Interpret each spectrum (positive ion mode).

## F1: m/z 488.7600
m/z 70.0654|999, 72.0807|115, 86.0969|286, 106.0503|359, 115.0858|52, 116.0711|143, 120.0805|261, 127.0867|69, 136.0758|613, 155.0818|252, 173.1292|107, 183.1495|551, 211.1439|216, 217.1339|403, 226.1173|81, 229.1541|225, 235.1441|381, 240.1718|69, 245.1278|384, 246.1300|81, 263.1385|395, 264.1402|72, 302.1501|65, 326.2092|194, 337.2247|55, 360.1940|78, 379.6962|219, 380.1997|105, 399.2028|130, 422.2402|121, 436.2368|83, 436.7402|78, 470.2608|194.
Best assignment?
Small ions: 116.0711 C5H10NO2+, 115.0858 C5H11N2O+, 86.0969 C5H12N+, 72.0807 C4H10N+, 70.0654 C4H8N+. Often a marker: 86.0969 (leucine or isoleucine immonium), 70.0654 (proline immonium); isomers are possible. Formula: undetermined. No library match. tR 6.1 min.

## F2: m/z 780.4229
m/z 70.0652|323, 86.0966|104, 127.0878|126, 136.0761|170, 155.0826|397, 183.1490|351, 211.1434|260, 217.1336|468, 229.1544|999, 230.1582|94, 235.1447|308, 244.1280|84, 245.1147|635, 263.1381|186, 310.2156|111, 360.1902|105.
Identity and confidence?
Small ions: 86.0966 C5H12N+, 70.0652 C4H8N+. Often a marker: 70.0652 (proline immonium); isomers are possible. Formula: undetermined. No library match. tR 8.3 min.

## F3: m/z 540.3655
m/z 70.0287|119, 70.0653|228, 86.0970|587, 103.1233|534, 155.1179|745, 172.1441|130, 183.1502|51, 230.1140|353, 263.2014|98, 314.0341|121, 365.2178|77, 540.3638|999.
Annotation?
Small ions: 103.1233 C5H15N2+, 86.0970 C5H12N+, 70.0653 C4H8N+, 70.0287 C3H4NO+. Often a marker: 86.0970 (leucine or isoleucine immonium), 70.0653 (proline immonium); isomers are possible. Formula: undetermined. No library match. tR 9.0 min.

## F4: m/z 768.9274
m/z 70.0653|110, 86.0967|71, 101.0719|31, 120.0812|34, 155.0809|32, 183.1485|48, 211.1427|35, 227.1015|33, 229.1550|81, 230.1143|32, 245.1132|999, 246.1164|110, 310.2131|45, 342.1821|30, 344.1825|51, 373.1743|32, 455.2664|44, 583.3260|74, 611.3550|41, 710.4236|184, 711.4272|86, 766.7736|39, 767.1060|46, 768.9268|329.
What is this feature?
Small ions: 86.0967 C5H12N+, 70.0653 C4H8N+. Formula: undetermined. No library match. tR 8.3 min.

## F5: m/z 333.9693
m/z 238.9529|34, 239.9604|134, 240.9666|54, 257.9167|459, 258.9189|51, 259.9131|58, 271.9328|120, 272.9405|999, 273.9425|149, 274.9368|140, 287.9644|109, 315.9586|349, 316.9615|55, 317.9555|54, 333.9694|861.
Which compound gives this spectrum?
Likely inorganic or metal-containing ion. tR 8.3 min.

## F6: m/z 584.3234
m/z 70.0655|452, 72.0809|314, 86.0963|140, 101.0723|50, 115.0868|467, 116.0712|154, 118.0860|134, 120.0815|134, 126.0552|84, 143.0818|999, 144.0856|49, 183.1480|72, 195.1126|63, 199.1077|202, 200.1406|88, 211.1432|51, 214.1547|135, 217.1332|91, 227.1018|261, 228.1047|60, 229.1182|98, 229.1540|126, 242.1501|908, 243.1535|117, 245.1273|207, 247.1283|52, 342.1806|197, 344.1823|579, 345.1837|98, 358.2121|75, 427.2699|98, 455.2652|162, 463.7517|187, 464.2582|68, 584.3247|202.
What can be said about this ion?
Small ions: 118.0860 C5H12NO2+, 116.0712 C5H10NO2+, 115.0868 C5H11N2O+, 101.0723 C4H9N2O+, 86.0963 C5H12N+, 72.0809 C4H10N+, 70.0655 C4H8N+. Often a marker: 70.0655 (proline immonium); isomers are possible. Formula: undetermined. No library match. tR 7.8 min.

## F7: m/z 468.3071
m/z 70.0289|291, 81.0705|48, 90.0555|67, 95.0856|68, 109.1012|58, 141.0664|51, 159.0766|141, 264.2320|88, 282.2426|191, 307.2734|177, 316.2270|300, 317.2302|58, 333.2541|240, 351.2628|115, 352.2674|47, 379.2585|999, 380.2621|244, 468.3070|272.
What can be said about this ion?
Small ions: 90.0555 C3H8NO2+, 70.0289 C3H4NO+. Ranked ion formulas (unconfirmed): C24H42N3O6+ (score 0.10, explains 93%). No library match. tR 8.3 min.

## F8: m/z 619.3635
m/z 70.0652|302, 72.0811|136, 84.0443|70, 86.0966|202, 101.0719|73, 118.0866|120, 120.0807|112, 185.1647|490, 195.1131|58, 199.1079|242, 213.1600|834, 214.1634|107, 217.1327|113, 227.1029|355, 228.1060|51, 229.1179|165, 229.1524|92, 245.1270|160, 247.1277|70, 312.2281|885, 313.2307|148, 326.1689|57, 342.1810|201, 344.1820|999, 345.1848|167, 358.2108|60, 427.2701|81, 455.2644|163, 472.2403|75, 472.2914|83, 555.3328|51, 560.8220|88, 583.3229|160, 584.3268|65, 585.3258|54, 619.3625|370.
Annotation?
Small ions: 118.0866 C5H12NO2+, 101.0719 C4H9N2O+, 86.0966 C5H12N+, 72.0811 C4H10N+, 70.0652 C4H8N+. Often a marker: 86.0966 (leucine or isoleucine immonium), 70.0652 (proline immonium); isomers are possible. Formula: undetermined. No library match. tR 7.5 min.

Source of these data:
Organism: Burkholderia
MS platform: impact
Strain: Burkholderia cenocepacia J2315
Time: 48 h
Medium: LB
Extract: solid-phase extraction
Title: Burkholderia trimethoprim LB
Keywords: Burkholderia, Trimethoprim
